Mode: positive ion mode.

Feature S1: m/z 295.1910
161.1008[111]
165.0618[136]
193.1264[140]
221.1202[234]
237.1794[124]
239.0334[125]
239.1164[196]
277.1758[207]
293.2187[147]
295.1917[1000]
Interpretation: Ion formula probably C17H27O4+. This scan alone may not settle the call. Some main peaks are unassigned, so the spectrum may be mixed. Eluted at 5.1 min.

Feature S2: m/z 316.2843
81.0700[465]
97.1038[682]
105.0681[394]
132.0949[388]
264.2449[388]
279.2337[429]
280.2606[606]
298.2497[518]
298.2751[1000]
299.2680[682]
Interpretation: Ion C18H38NO3+, likely [M+H]+ of C18H37NO3; structure open. Some main peaks are unassigned, so the spectrum may be mixed. Eluted at 5.1 min.

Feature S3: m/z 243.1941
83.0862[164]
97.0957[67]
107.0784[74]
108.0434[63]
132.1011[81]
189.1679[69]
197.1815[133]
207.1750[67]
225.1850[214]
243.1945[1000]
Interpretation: Ion formula probably C14H27O3+. Eluted at 5.2 min.

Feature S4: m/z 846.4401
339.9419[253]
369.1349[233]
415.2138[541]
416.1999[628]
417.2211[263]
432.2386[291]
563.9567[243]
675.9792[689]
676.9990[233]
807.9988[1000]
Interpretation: Ion formula probably C48H64NO12+. Another ion of the same compound would help confirm this. Eluted at 5.2 min.
Peak assignments: m/z 417.2211 C31H29O+; m/z 416.1999 C30H26NO+

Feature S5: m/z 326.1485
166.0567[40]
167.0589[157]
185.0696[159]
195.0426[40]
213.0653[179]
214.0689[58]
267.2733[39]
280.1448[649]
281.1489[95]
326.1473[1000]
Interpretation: Ion C18H20N3O3+, likely [M+H]+ of C18H19N3O3; structure open. Eluted at 5.3 min.
Peak assignments: m/z 326.1473 C18H20N3O3+ (precursor); m/z 280.1448 C17H18N3O+ (loss of CH2O2); m/z 213.0653 C12H9N2O2+; m/z 195.0426 C13H7O2+; m/z 185.0696 C11H9N2O+; m/z 167.0589 C11H7N2+

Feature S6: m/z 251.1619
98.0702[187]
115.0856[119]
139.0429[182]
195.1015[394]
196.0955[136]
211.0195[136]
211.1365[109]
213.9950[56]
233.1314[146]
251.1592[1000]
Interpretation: Losses from the precursor: C4H8 to 195.1015. By mass alone: 115.0856 C5H11N2O+. No formula scored well. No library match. Eluted at 5.3 min.

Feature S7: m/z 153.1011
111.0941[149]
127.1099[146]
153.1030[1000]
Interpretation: Ion formula probably C8H13N2O+. This scan alone may not settle the call. Eluted at 5.3 min.

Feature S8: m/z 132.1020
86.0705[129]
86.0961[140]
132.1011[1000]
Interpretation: Ion C6H14NO2+, likely [M+H]+ of C6H13NO2; structure open. This scan alone may not settle the call. Eluted at 5.3 min.
Peak assignments: m/z 132.1011 C6H14NO2+ (precursor); m/z 86.0961 C5H12N+ (loss of CH2O2)
Structure candidates for C6H13NO2 [M+H]+, most likely first: Isoleucine, CCC(C)C(N)C(=O)O (0.27); Leucine, CC(C)CC(N)C(=O)O (0.04); other (0.69)

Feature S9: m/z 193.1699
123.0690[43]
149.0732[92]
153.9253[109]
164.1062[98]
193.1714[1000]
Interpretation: Ion formula probably C12H21N2+. This scan alone may not settle the call. Eluted at 5.4 min.

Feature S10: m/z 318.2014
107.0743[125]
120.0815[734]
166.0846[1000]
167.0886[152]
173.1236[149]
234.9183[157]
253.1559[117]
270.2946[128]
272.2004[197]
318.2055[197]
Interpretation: Composition C19H28NO3+; not identified further. This scan alone may not settle the call. Eluted at 5.4 min.
Peak assignments: m/z 318.2055 C19H28NO3+ (precursor); m/z 272.2004 C18H26NO+ (loss of CH2O2); m/z 253.1559 C18H21O+ (loss of CH7NO2); m/z 166.0846 C9H12NO2+; m/z 120.0815 C8H10N+

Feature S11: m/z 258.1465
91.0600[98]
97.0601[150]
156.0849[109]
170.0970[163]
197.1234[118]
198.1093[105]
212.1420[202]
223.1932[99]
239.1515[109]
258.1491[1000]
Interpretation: Ion formula probably C16H20NO2+. This scan alone may not settle the call. Eluted at 5.4 min.

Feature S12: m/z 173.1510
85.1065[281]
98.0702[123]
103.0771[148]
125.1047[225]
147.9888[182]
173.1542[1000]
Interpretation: Composition C10H21O2+; not identified further. This scan alone may not settle the call. Eluted at 5.5 min.

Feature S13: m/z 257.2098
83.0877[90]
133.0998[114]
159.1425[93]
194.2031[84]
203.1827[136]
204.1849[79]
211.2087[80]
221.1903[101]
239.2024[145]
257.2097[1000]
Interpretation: Ion formula probably C15H29O3+. Eluted at 5.5 min.

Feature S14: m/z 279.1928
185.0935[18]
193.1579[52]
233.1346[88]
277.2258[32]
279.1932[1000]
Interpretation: Ion formula probably C20H24N+. The selected precursor is its M+1 isotope peak. Eluted at 5.5 min.

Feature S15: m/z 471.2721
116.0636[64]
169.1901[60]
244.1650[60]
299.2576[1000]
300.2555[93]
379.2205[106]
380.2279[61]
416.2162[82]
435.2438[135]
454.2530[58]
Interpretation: Likely the lipid LPG 15:0 (C21H43O9P, [M+H]+). Eluted at 5.6 min.
Peak assignments: m/z 379.2205 C18H36O6P+ (loss of C3H8O3); m/z 299.2576 C18H35O3+

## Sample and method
Species: Staphylococcus caprae
Mass spectrometer: maXis
Sample metadata: medium: Tryptic Soy Broth; extract: methanol; material: bacterial culture supernatant extract; setting: healthy human skin isolate
Project: Staphylococcus healthy skin isolates
MassIVE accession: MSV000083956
